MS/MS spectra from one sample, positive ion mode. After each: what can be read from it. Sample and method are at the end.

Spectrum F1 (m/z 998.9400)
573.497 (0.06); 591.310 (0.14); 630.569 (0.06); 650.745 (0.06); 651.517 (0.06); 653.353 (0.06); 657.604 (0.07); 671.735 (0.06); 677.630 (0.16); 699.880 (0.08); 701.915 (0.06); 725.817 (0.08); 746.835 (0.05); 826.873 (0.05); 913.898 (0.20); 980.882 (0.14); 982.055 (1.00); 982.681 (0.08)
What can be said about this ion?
Best ion formula, uncertain: C65H124NO5+. Another ion of the same compound would help confirm this. Some main peaks are unassigned, so the spectrum may be mixed. Retention 74.6 min.

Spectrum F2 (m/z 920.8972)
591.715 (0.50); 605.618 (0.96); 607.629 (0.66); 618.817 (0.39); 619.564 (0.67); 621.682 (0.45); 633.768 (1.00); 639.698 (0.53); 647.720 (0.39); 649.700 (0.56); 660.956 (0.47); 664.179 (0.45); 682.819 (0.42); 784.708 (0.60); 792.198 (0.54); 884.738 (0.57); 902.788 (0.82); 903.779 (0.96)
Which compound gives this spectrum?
Best ion formula, uncertain: C59H118NO5+. A better scan would help confirm this. Retention 74.6 min.

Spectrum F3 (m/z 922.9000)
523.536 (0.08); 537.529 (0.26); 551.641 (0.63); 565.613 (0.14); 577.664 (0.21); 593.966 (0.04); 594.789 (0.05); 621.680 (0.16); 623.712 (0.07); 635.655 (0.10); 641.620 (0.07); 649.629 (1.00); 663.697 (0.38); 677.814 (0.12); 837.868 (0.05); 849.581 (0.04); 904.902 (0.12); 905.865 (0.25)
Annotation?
Best ion formula, uncertain: C59H118NO5+. The selected precursor is its M+2 isotope peak. Retention 74.8 min.

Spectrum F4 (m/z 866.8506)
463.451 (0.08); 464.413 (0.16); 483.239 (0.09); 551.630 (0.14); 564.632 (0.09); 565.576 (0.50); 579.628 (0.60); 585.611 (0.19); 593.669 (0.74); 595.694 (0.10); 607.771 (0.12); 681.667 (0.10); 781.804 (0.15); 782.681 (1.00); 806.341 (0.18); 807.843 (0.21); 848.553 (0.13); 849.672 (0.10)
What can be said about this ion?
Best ion formula, uncertain: C55H112NO5+. A better scan would help confirm this. Retention 74.9 min.

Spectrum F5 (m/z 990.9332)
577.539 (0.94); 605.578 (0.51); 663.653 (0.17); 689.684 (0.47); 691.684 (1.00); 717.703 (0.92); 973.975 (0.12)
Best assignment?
Best ion formula, uncertain: C63H124NO6+. A better scan would help confirm this. Retention 75.0 min.

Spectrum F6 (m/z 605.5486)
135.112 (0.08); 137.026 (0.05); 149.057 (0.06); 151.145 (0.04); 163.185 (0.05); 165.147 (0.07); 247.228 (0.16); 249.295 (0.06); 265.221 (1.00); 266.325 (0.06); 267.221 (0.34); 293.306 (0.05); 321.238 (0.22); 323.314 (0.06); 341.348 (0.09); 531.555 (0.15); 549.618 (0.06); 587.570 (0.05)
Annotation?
Best ion formula, uncertain: C39H73O4+. Retention 75.0 min.

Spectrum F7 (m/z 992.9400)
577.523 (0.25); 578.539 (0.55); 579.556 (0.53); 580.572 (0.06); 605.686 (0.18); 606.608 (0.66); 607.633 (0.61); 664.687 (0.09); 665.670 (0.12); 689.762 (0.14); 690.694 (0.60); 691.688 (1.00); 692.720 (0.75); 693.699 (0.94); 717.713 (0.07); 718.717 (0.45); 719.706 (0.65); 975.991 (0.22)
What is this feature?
Best ion formula, uncertain: C63H124NO6+. The selected precursor is its M+2 isotope peak. Retention 75.1 min.

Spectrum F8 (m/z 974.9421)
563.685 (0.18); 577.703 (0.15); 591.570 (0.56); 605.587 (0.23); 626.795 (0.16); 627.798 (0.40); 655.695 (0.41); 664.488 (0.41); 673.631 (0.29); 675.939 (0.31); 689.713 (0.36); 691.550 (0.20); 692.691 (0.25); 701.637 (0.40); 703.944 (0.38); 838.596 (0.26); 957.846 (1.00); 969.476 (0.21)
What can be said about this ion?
Best ion formula, uncertain: C63H124NO5+. A better scan would help confirm this. Retention 75.3 min.

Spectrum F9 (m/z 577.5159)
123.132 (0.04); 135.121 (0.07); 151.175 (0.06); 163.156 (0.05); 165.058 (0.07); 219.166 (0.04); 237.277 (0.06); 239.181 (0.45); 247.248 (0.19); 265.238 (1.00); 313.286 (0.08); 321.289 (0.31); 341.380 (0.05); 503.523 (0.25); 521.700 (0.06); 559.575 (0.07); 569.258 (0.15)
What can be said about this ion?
Best ion formula, uncertain: C37H69O4+. A better scan would help confirm this. Retention 75.3 min.

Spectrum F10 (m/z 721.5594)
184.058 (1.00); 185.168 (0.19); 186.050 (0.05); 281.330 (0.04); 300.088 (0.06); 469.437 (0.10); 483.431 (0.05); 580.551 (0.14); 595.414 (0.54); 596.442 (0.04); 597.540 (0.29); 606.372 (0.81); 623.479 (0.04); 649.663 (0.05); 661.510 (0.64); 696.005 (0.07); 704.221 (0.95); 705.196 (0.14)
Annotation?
Best ion formula, uncertain: C42H78N2O5P+. A better scan would help confirm this. Some main peaks are unassigned, so the spectrum may be mixed. Retention 75.4 min.

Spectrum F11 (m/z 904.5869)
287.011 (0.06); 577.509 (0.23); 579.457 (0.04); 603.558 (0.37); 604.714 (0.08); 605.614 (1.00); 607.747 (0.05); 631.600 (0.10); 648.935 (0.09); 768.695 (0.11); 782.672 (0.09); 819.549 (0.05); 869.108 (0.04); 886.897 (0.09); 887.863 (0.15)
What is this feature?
A weak lead: PI 38:4, C47H83O13P, [M+NH4]+. Retention 75.5 min.
Annotated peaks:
631.600 = C42H79O3+
579.457 = C35H63O6+

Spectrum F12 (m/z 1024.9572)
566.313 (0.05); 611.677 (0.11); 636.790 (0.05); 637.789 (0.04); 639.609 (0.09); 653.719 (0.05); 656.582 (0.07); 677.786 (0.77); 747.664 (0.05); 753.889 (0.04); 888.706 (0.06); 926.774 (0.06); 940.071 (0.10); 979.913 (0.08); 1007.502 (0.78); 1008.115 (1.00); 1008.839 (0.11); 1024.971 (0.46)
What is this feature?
Best ion formula, uncertain: C67H126NO5+. A better scan would help confirm this. Some main peaks are unassigned, so the spectrum may be mixed. Retention 75.5 min.

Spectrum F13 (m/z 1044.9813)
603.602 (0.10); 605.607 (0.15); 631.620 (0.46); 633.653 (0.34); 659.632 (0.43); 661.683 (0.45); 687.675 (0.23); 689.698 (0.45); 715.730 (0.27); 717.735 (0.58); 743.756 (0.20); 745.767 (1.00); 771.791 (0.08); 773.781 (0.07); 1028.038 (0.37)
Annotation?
Best ion formula, uncertain: C67H130NO6+. A better scan would help confirm this. Retention 75.7 min.
Annotated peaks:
771.791 = C53H103O2+
715.730 = C49H95O2+
661.683 = C45H89O2+
659.632 = C44H83O3+
633.653 = C43H85O2+

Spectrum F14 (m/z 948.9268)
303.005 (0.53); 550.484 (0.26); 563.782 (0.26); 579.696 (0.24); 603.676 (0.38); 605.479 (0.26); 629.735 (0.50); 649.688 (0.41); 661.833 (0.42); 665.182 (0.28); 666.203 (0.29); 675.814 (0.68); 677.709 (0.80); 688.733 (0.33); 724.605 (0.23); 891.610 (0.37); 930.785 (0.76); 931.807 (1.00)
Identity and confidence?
Best ion formula, uncertain: C61H122NO5+. A better scan would help confirm this. Retention 75.7 min.

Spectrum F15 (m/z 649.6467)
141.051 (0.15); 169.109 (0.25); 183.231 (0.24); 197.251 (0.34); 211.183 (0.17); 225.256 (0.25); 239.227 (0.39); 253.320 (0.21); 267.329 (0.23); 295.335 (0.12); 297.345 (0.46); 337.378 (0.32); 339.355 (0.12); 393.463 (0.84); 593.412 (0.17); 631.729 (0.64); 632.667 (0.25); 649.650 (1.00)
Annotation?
Best ion formula, uncertain: C43H85O3+. A better scan would help confirm this. Some main peaks are unassigned, so the spectrum may be mixed. Retention 75.9 min.

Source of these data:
Species: Homo sapiens
Instrument: LTQ Orbitrap Velos
Preparation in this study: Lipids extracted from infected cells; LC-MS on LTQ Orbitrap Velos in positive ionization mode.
Sample metadata: strain: 2B4; dose: MOI 5; material: cells; time: 24 h post-infection; method: lipidomics, positive ionization, LTQ Orbitrap Velos; treatment: mock infection
Project: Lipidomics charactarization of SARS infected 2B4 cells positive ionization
